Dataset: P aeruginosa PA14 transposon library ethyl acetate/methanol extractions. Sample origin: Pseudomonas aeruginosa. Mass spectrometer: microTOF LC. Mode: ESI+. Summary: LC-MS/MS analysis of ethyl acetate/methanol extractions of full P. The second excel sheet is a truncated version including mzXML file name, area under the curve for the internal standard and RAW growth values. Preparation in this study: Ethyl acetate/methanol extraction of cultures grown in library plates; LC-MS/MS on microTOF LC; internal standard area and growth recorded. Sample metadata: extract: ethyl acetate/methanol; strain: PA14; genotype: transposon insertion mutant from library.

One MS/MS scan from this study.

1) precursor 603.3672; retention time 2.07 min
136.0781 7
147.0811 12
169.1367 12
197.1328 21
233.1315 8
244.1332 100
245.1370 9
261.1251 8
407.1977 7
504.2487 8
Ion formula probably C26H51N8O6S+. The call may need more than this one scan.
